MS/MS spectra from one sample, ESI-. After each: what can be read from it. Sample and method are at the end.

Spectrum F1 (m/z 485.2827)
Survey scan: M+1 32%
m=485.2820 i=100 C29H42O4P- precursor / m=470.2576 i=1 C28H39O4P-• / m=469.2505 i=2 C28H38O4P- loss of CH4 / m=421.3106 i=1 / m=280.1231 i=1 C15H21O3P-• / m=62.9638 i=1
Result: Ion formula probably C29H42O4P-. Estimated probability 0.65. Retention 0.9 min. Energy setting: 35.
Chance of each structure for C29H43O4P [M-H]-: CC(C)(C)c1cc2c(c(C(C)(C)C)c1)OP(=O)(O)Oc1c(cc(C(C)(C)C)cc1C(C)(C)C)C2, p=0.40; CC(C)(C)c1c2ccc(c1C(C)(C)C)OP(=O)(O)Oc1ccc(c(C(C)(C)C)c1C(C)(C)C)C2, p=0.03; other, p=0.57

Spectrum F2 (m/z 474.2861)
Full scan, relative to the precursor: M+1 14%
m=474.2853 i=100 C27H40NO6- precursor / m=459.2612 i=1 C26H37NO6-• / m=458.2540 i=4 C26H36NO6- loss of CH4 / m=457.2498 i=1 / m=268.1187 i=1 C13H18NO5- / m=267.1149 i=1
m=206.1628 i=4 / m=205.1594 i=5 C14H21O-
Result: Ion formula probably C27H40NO6-. A better scan would help confirm this. Estimated probability 0.87. Retention 0.9 min. Energy setting: 35.

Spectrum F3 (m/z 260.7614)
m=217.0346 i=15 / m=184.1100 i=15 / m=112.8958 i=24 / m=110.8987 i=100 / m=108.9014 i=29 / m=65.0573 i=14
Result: Reads as inorganic or metal-containing ion. A better scan would help confirm this. Estimated probability 0.78. Retention 0.8 min. Energy setting: 35.

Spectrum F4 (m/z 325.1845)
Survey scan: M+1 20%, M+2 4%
m=325.1841 i=100 C18H29O3S- precursor / m=197.0275 i=2 C9H9O3S- / m=184.0199 i=7 C8H8O3S-• / m=183.0119 i=43 C8H7O3S- / m=170.0040 i=1
Result: [M-H]- of C18H30O3S; a weak lead is 4-dodecan-6-ylbenzenesulfonic acid, CCCCCCC(CCCCC)c1ccc(S(=O)(=O)O)cc1 or something close to it. Class: Benzene and substituted derivatives. Estimated probability 0.52. Retention 0.9 min. Energy setting: 35.
Chance of each structure for C18H30O3S [M-H]-: 4-dodecan-3-ylbenzenesulfonic acid, CCCCCCCCCC(CC)c1ccc(S(=O)(=O)O)cc1, p=0.30; 4-dodecan-2-ylbenzenesulfonic acid, CCCCCCCCCCC(C)c1ccc(S(=O)(=O)O)cc1, p=0.09; 4-dodecan-6-ylbenzenesulfonic acid, CCCCCCC(CCCCC)c1ccc(S(=O)(=O)O)cc1, p=0.03; 4-(4,6,8-trimethylnonan-3-yl)benzenesulfonic acid, CCC(c1ccc(S(=O)(=O)O)cc1)C(C)CC(C)CC(C)C, p=0.03; other, p=0.55

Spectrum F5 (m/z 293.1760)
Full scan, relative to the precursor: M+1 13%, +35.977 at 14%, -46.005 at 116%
m=293.1790 i=31 / m=260.9054 i=10 / m=236.1051 i=67 C13H16O4-• / m=221.1543 i=100 C14H21O2- loss of C3H4O2 / m=220.1463 i=38 C14H20O2-• / m=204.2510 i=10
m=200.9076 i=9 / m=184.8394 i=11 / m=177.0923 i=10 C11H13O2- / m=136.1178 i=9 / m=110.8984 i=19 / m=96.9628 i=13
m=96.9595 i=45
Result: The ion is C17H25O4-. A better scan would help confirm this. Estimated probability 0.98. Retention 0.8 min. Energy setting: 35.

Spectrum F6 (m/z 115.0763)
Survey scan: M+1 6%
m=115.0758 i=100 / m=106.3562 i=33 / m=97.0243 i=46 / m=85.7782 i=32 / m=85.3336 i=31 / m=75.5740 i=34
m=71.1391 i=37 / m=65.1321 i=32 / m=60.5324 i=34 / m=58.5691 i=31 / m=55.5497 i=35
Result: Ion formula probably C6H11O2-. A better scan would help confirm this. Much of the strong signal is not assigned to this ion. Retention 0.8 min. Energy setting: 35.

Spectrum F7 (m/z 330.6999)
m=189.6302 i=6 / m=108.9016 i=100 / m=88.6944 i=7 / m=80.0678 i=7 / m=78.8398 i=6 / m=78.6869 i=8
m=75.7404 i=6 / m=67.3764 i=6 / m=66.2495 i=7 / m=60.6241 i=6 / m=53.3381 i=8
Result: Reads as inorganic or metal-containing ion. A better scan would help confirm this. Estimated probability 0.78. Retention 0.8 min. Energy setting: 35.

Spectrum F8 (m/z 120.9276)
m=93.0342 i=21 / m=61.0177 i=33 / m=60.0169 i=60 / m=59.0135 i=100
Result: Unknown. The spectrum may be mixed. Retention 0.8 min. Energy setting: 35.

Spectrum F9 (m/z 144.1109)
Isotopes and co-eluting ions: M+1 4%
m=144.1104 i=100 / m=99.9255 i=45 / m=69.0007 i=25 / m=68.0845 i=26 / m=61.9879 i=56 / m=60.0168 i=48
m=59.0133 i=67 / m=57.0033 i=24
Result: The ion is C8H15O2-. The selected precursor is its M+1 isotope peak. Retention 0.8 min. Energy setting: 35.

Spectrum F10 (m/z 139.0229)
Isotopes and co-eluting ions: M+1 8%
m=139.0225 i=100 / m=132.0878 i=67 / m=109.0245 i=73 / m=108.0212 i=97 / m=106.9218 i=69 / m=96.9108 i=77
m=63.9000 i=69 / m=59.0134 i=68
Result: The ion is C6H4NO3-. The selected precursor is its M+1 isotope peak. Retention 0.8 min. Energy setting: 35.

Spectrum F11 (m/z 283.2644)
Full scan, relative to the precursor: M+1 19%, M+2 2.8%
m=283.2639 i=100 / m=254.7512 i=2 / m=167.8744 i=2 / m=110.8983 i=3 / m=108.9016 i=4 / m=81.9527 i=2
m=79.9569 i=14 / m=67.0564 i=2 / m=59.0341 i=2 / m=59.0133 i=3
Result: Ion formula probably C18H35O2-. Retention 0.8 min. Energy setting: 35.

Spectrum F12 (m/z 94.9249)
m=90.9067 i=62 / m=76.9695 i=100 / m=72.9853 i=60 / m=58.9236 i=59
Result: Reads as inorganic or metal-containing ion. Estimated probability 0.65. Retention 0.8 min. Energy setting: 35.

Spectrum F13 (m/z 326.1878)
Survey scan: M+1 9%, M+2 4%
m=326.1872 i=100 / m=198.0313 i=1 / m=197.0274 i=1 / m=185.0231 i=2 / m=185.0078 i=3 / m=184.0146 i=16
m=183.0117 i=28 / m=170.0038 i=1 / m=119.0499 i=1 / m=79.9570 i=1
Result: [M-H]- of C18H30O3S; a weak lead is 4-dodecan-6-ylbenzenesulfonic acid, CCCCCCC(CCCCC)c1ccc(S(=O)(=O)O)cc1 or something close to it. Class: Benzene and substituted derivatives. The selected precursor is its M+1 isotope peak. Estimated probability 0.51. Retention 0.9 min. Energy setting: 35.

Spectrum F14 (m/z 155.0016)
m=76.9695 i=2 / m=59.0135 i=100 C2H3O2- loss of CH4O3S
Result: Ion formula probably C3H7O5S-. The call may need more than this one scan. Estimated probability 0.84. Retention 0.9 min. Energy setting: 35.
Chance of each structure for C3H8O5S [M-H]-: LLQ, O=S(=O)(O)CC(O)CO, p=0.45; 2,2-dihydroxypropane-1-sulfonic acid, CC(O)(O)CS(=O)(=O)O, p=0.03; other, p=0.52

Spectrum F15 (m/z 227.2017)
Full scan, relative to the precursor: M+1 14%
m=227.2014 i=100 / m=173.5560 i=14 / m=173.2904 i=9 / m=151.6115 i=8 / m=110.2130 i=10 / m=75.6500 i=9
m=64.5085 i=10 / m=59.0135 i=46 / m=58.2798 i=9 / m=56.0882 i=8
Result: The ion is C14H27O2-. A better scan would help confirm this. Retention 0.8 min. Energy setting: 35.

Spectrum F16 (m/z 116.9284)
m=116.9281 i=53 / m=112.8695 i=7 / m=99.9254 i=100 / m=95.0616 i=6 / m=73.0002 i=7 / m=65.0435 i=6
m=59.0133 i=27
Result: Not annotated. Retention 0.8 min. Energy setting: 35.

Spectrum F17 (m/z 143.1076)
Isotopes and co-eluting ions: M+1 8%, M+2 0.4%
m=143.1073 i=42 C8H15O2- precursor / m=59.0135 i=100 C2H3O2- loss of C6H12
Result: C8H15O2-; most likely C8H16O2 as [M-H]-. No structure assigned. A better scan would help confirm this. Estimated probability 0.89. Retention 0.9 min. Energy setting: 35.
Chance of each structure for C8H16O2 [M-H]-: Hexyl acetate, CCCCCCOC(C)=O, p=0.23; other, p=0.77

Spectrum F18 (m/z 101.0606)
m=101.0603 i=26 C5H9O2- precursor / m=61.0084 i=12 / m=60.0795 i=12 / m=59.0135 i=100 C2H3O2- loss of C3H6
Result: C5H9O2-; most likely C5H10O2 as [M-H]-. No structure assigned. Estimated probability 0.78. Retention 0.9 min. Energy setting: 35.

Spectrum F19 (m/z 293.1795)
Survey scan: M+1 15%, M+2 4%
m=293.1789 i=94 C14H29O4S- precursor / m=96.9597 i=100 HO4S-
Result: C14H29O4S-; most likely C14H30O4S as [M-H]-. No structure assigned. Class: Organic sulfuric acids and derivatives. Estimated probability 0.98. Retention 0.9 min. Energy setting: 35.
Chance of each structure for C14H30O4S [M-H]-: Myristyl sulfate, CCCCCCCCCCCCCCOS(=O)(=O)O, p=0.30; sodium-tetradecyl-sulfate, CCCCC(CC)CCC(CC(C)C)OS(=O)(=O)O, p=0.14; other, p=0.56

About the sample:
Species: Vibrio cholerae
MS platform: Thermo Fusion Orbitrap
Sample: material: bacterial cells; method: hilic neg; strain: N16961 background; sample source: Bacterial origin; factor: mutanat
Data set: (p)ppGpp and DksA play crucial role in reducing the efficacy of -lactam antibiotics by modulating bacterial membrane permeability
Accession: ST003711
